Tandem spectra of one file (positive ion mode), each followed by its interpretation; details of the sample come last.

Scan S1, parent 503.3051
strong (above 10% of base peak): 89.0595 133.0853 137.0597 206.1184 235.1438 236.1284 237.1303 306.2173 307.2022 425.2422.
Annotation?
Best ion formula, uncertain: C22H47O12+. This scan alone may not settle the call. Observed at 3.2 min.

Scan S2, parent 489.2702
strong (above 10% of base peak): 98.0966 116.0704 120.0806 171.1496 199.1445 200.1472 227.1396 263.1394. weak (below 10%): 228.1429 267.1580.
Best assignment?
Best ion formula, uncertain: C25H37N4O6+. Estimated probability 0.54. Observed at 3.3 min.
Fragment ions: 263.1394 C14H19N2O3+ | 227.1396 C11H19N2O3+ | 199.1445 C10H19N2O2+ | 171.1496 C9H19N2O+ | 120.0806 C8H10N+ | 116.0704 C5H10NO2+ | 98.0966 C6H12N+

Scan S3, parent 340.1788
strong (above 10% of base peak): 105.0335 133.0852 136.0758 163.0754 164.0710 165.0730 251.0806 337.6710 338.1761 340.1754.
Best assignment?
Formula: undetermined. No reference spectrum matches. Observed at 3.5 min.

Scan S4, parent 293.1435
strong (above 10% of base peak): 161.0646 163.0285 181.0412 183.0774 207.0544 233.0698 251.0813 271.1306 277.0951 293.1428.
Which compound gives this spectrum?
Probably not a sample metabolite as such: calcium adduct ion, CaC15H25O3+. Estimated probability 0.55. Observed at 3.3 min.

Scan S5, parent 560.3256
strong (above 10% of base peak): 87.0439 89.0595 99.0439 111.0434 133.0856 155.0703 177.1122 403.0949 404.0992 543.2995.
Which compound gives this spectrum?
Ion C24H50NO13+, likely [M+NH4]+ of C24H46O13; structure open. This scan alone may not settle the call. Estimated probability 0.89. Observed at 3.2 min.
Fragment ions: 543.2995 C24H47O13+ (loss of NH3) | 177.1122 C8H17O4+ | 155.0703 C8H11O3+ | 133.0856 C6H13O3+ | 111.0434 C6H7O2+ | 99.0439 C5H7O2+ | 89.0595 C4H9O2+ | 87.0439 C4H7O2+

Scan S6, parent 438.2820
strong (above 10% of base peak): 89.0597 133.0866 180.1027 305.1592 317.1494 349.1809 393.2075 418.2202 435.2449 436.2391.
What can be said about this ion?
Small ions: 89.0597 C4H9O2+. Possible markers: 89.0597 (polyethylene glycol unit). Formula: undetermined. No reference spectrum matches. Observed at 3.6 min.

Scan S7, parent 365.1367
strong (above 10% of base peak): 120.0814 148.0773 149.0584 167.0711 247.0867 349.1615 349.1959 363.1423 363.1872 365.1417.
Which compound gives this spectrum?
Formula: undetermined. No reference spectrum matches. Observed at 3.2 min.

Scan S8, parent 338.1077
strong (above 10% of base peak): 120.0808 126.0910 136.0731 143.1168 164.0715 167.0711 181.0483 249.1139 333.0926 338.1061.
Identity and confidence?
Ranked ion formulas (unconfirmed): C16H20NO5S+ 0.10. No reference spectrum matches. Observed at 3.2 min.

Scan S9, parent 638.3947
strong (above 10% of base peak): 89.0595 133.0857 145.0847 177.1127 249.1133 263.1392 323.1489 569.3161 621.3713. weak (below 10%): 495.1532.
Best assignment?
Ion C27H60NO15+, likely [M+NH4]+ of C27H56O15; structure open. This scan alone may not settle the call. Estimated probability 0.76. Observed at 3.3 min.
Fragment ions: 621.3713 C27H57O15+ (loss of NH3) | 323.1489 C17H23O6+ | 249.1133 C14H17O4+ | 177.1127 C8H17O4+ | 145.0847 C7H13O3+ | 133.0857 C6H13O3+ | 89.0595 C4H9O2+
Candidates for C27H56O15 [M+NH4]+, with the chance of each: OCCOCCOCCOCCOCCOCCOCCOCCOCCOCCOCCOCOCCOCCO (0.08) | OCCOCCOCCOCCOCCOCCOCC(O)COCCOCCOCCOCCOCCOCCO (in silico) (0.07) | something else (0.85)

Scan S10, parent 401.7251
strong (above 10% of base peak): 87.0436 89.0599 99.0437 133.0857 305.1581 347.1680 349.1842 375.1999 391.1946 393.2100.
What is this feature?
Small ions: 89.0599 C4H9O2+, 87.0436 C4H7O2+. Possible markers: 89.0599 (polyethylene glycol unit). Formula: undetermined. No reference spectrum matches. Observed at 3.6 min.

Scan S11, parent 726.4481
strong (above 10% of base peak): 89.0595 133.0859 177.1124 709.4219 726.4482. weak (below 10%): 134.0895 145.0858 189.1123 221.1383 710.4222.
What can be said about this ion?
Ion C31H68NO17+, likely [M+NH4]+ of C31H64O17; structure open. Estimated probability 0.80. Observed at 3.4 min.
Fragment ions: 726.4482 C31H68NO17+ (precursor) | 710.4222 C30H64NO17+ (loss of CH4) | 709.4219 C31H65O17+ (loss of NH3) | 221.1383 C10H21O5+ | 189.1123 C9H17O4+ | 177.1124 C8H17O4+ | 145.0858 C7H13O3+ | 133.0859 C6H13O3+ | 89.0595 C4H9O2+
Candidates for C31H64O17 [M+NH4]+, with the chance of each: OCCOCCOCCOCCOCCOCCOCCOCC(O)COCCOCCOCCOCCOCCOCCOCCO (in silico) (0.10) | something else (0.90)

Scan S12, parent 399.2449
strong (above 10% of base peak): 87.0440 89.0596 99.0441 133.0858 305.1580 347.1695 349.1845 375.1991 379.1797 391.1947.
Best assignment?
Small ions: 89.0596 C4H9O2+, 87.0440 C4H7O2+. Possible markers: 89.0596 (polyethylene glycol unit). Formula: undetermined. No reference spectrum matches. Observed at 3.5 min.

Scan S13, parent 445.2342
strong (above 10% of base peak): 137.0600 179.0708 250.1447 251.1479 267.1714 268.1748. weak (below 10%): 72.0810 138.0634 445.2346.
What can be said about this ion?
Tentatively JBIR-94, COc1cc(CCC(=O)NCCCCNC(=O)CCc2ccc(O)c(OC)c2)ccc1O (C24H32N2O6, [M+H]+). Class: Phenols. Estimated probability 0.69. Observed at 3.6 min.
Fragment ions: 445.2346 C24H33N2O6+ (precursor) | 250.1447 C14H20NO3+ (loss of C10H13NO3) | 179.0708 C10H11O3+ | 137.0600 C8H9O2+ | 72.0810 C4H10N+
Candidates for C24H32N2O6 [M+H]+, with the chance of each: JBIR-94, COc1cc(CCC(=O)NCCCCNC(=O)CCc2ccc(O)c(OC)c2)ccc1O (0.69) | something else (0.31)

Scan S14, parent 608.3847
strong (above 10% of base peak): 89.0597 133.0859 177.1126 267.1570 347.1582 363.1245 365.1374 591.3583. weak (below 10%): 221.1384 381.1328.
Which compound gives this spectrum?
Tentatively HO-PEG13-OH, OCCOCCOCCOCCOCCOCCOCCOCCOCCOCCOCCOCCOCCO (C26H54O14, [M+NH4]+). Class: Organooxygen compounds. Estimated probability 0.70. Observed at 3.4 min.
Fragment ions: 591.3583 C26H55O14+ (loss of NH3) | 347.1582 C12H27O11+ | 267.1570 C15H23O4+ | 221.1384 C10H21O5+ | 177.1126 C8H17O4+ | 133.0859 C6H13O3+ | 89.0597 C4H9O2+
Candidates for C26H54O14 [M+NH4]+, with the chance of each: HO-PEG13-OH, OCCOCCOCCOCCOCCOCCOCCOCCOCCOCCOCCOCCOCCO (0.70) | something else (0.30)

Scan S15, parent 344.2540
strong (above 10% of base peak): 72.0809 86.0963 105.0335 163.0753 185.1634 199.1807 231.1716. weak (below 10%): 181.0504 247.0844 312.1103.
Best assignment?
Best ion formula, uncertain: C17H34N3O4+. Estimated probability 0.76. Observed at 3.2 min.
Fragment ions: 199.1807 C11H23N2O+ (loss of C6H11NO3) | 185.1634 C10H21N2O+ (loss of C7H13NO3) | 181.0504 C9H9O4+ (loss of C8H25N3) | 163.0753 C10H11O2+ (loss of C7H23N3O2) | 105.0335 C7H5O+ | 86.0963 C5H12N+ | 72.0809 C4H10N+
Candidates for C17H33N3O4 [M+H]+, with the chance of each: Leu-Val-Ile, CCC(C)C(NC(=O)C(NC(=O)C(N)CC(C)C)C(C)C)C(=O)O (0.09) | Leu-Ile-Val, CCC(C)C(NC(=O)C(N)CC(C)C)C(=O)NC(C(=O)O)C(C)C (0.04) | something else (0.87)

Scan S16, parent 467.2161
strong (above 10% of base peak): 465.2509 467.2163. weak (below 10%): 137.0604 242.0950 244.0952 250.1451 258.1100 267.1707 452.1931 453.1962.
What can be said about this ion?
Composition C24H32N2NaO6+; not identified further. This ion alone may not settle the call. Observed at 3.6 min.

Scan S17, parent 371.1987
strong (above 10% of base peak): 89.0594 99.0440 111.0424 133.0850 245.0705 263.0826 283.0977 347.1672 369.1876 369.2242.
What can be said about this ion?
Small ions: 89.0594 C4H9O2+. Possible markers: 89.0594 (polyethylene glycol unit). Formula: undetermined. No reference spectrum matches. Observed at 3.5 min.

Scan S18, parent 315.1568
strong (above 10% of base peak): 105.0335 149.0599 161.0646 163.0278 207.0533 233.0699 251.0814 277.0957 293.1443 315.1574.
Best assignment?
Best ion formula, uncertain: C17H24NaO4+. Observed at 3.4 min.

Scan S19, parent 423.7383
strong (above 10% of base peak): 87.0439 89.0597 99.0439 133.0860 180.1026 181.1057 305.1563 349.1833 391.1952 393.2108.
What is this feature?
Small ions: 89.0597 C4H9O2+, 87.0439 C4H7O2+. Possible markers: 89.0597 (polyethylene glycol unit). Formula: undetermined. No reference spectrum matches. Observed at 3.6 min.

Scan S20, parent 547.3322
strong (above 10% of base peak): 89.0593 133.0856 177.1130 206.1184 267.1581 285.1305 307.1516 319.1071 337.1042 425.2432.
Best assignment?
[M+H]+ of C24H50O13, probably dodecaethylene glycol, OCCOCCOCCOCCOCCOCCOCCOCCOCCOCCOCCOCCO. Class: Organooxygen compounds. Estimated probability 0.81. Observed at 3.3 min.
Fragment ions: 285.1305 C14H21O6+ | 267.1581 C15H23O4+ | 177.1130 C8H17O4+ (piece *CCOCCOCCOCCO) | 133.0856 C6H13O3+ (piece *CCOCCOCCO) | 89.0593 C4H9O2+ (piece *CCOCCO)
Candidates for C24H50O13 [M+H]+, with the chance of each: dodecaethylene glycol, OCCOCCOCCOCCOCCOCCOCCOCCOCCOCCOCCOCCO (0.81) | something else (0.19)

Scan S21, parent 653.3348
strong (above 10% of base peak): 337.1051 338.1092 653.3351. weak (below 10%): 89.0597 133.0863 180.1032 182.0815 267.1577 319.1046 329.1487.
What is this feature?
Ion C28H54NaO15+, likely [M+Na]+ of C28H54O15; structure open. This ion alone may not settle the call. Estimated probability 0.87. Observed at 3.4 min.
Fragment ions: 653.3351 C28H54NaO15+ (precursor) | 319.1046 C13H19O9+ | 133.0863 C6H13O3+ | 89.0597 C4H9O2+

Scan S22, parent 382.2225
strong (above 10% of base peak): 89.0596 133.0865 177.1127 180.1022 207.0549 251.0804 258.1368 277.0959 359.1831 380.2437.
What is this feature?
Ion C20H32NO6+, likely [M+H]+ of C20H31NO6; structure open. This scan alone may not settle the call. Estimated probability 0.91. Observed at 3.6 min.
Fragment ions: 180.1022 C10H14NO2+ | 177.1127 C8H17O4+ | 133.0865 C6H13O3+ | 89.0596 C4H9O2+
Candidates for C20H31NO6 [M+H]+, with the chance of each: O=C(O)CCCCCCCCCCC(=O)NCC(O)c1ccc(O)c(O)c1 (in silico) (0.18) | something else (0.82)

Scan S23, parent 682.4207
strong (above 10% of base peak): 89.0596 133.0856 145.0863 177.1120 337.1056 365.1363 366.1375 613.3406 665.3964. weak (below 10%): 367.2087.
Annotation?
Ion C29H64NO16+, likely [M+NH4]+ of C29H60O16; structure open. Estimated probability 0.75. Observed at 3.4 min.
Fragment ions: 665.3964 C29H61O16+ (loss of NH3) | 177.1120 C8H17O4+ | 145.0863 C7H13O3+ | 133.0856 C6H13O3+ | 89.0596 C4H9O2+
Candidates for C29H60O16 [M+NH4]+, with the chance of each: OCCOCCOCCOCCOCCOCCOCCOCC(O)COCCOCCOCCOCCOCCOCCO (in silico) (0.12) | COC(O)COCCOCCOCCOCCOCCOCCOCCOCCOCCOCCOCCOCCOCCO (0.05) | OCCOCCOCCOCCOCCOCCOCC(O)CC(O)COCCOCCOCCOCCOCCOCCO (in silico) (0.04) | something else (0.79)

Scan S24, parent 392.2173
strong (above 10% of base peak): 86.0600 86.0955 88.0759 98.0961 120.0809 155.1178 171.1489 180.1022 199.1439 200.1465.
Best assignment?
Best ion formula, uncertain: C20H30N3O5+. Estimated probability 0.62. Observed at 3.2 min.
Fragment ions: 199.1439 C10H19N2O2+ (loss of C10H11NO3) | 180.1022 C10H14NO2+ | 171.1489 C9H19N2O+ | 155.1178 C8H15N2O+ | 120.0809 C8H10N+ | 98.0961 C6H12N+ | 88.0759 C4H10NO+ | 86.0955 C5H12N+ | 86.0600 C4H8NO+

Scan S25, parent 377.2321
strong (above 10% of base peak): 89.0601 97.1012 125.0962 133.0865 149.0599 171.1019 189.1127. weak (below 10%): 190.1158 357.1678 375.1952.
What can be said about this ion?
Small ions: 97.1012 C7H13+, 89.0601 C4H9O2+. Formula: undetermined. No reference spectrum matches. Observed at 3.5 min.

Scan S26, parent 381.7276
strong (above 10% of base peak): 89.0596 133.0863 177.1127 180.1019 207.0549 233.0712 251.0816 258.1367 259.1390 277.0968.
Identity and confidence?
Small ions: 89.0596 C4H9O2+. Possible markers: 89.0596 (polyethylene glycol unit). Formula: undetermined. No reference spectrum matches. Observed at 3.6 min.

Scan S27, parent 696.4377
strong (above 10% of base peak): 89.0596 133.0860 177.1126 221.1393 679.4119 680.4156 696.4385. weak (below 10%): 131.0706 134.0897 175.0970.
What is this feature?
[M+NH4]+ of C30H62O16, probably HO-PEG15-OH, OCCOCCOCCOCCOCCOCCOCCOCCOCCOCCOCCOCCOCCOCCOCCO. Class: Organooxygen compounds. Estimated probability 0.75. Observed at 3.5 min.
Fragment ions: 696.4385 C30H66NO16+ (precursor) | 679.4119 C30H63O16+ (loss of NH3) | 221.1393 C10H21O5+ (piece *CCOCCOCCOCCOCCO) | 177.1126 C8H17O4+ (piece *CCOCCOCCOCCO) | 175.0970 C8H15O4+ | 133.0860 C6H13O3+ (piece *CCOCCOCCO) | 131.0706 C6H11O3+ | 89.0596 C4H9O2+ (piece *CCOCCO)
Candidates for C30H62O16 [M+NH4]+, with the chance of each: HO-PEG15-OH, OCCOCCOCCOCCOCCOCCOCCOCCOCCOCCOCCOCCOCCOCCOCCO (0.75) | something else (0.25)

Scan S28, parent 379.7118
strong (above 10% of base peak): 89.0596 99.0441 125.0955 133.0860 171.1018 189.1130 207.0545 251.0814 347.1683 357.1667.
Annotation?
Small ions: 89.0596 C4H9O2+. Possible markers: 89.0596 (polyethylene glycol unit). Formula: undetermined. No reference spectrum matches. Observed at 3.5 min.

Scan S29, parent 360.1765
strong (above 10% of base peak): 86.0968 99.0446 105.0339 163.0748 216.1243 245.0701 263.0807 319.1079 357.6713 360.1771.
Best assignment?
Small ions: 86.0968 C5H12N+. Possible markers: 86.0968 (leucine or isoleucine immonium). Formula: undetermined. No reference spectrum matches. Observed at 3.4 min.

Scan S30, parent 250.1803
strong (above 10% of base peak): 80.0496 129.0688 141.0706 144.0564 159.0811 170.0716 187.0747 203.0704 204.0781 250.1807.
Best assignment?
Composition C15H24NO2+; not identified further. Much of the strong signal is not assigned to this ion. Observed at 3.3 min.

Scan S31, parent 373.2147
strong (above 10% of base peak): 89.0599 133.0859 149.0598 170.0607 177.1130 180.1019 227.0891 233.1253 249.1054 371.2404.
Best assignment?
Small ions: 89.0599 C4H9O2+. Possible markers: 89.0599 (polyethylene glycol unit). Ranked ion formulas (unconfirmed): C18H33N2O4S+ 0.29. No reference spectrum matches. Observed at 3.6 min.

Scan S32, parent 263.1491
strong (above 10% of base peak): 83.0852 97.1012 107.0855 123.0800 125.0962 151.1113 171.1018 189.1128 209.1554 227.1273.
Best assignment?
Probably MG 9:1;O2, C12H22O6, as [M+H]+. Estimated probability 0.75. Observed at 3.4 min.
Fragment ions: 227.1273 C12H19O4+ (loss of 2 H2O) | 189.1128 C9H17O4+ (loss of C3H6O2) | 171.1018 C9H15O3+ (loss of C3H8O3) | 151.1113 C10H15O+ (loss of C2H8O5) | 125.0962 C8H13O+ (loss of C4H10O5) | 123.0800 C8H11O+ (loss of C4H12O5) | 107.0855 C8H11+ (loss of C4H12O6) | 97.1012 C7H13+ (loss of C5H10O6) | 83.0852 C6H11+ (loss of C6H12O6)

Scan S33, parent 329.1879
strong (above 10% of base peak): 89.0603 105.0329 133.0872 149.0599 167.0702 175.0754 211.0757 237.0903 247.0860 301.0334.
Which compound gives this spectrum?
Small ions: 89.0603 C4H9O2+. Possible markers: 89.0603 (polyethylene glycol unit). Formula: undetermined. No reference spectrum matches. Observed at 3.5 min.

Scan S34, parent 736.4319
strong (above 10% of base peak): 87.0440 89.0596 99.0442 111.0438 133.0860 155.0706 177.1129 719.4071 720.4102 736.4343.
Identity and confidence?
Best ion formula, uncertain: C32H66NO17+. Estimated probability 0.56. Observed at 3.5 min.
Fragment ions: 736.4343 C32H66NO17+ (precursor) | 719.4071 C32H63O17+ (loss of NH3) | 177.1129 C8H17O4+ | 155.0706 C8H11O3+ | 133.0860 C6H13O3+ | 111.0438 C6H7O2+ | 99.0442 C5H7O2+ | 89.0596 C4H9O2+ | 87.0440 C4H7O2+

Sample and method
Organism or sample type: Homo sapiens
Instrument: impact
Sample metadata: extract: methanol-water (1:1); clinical group: type 1 diabetes; method: C18 reverse phase, positive ESI, Bruker Maxis Impact; material: feces
Dataset: SEED Grants - - Fecal
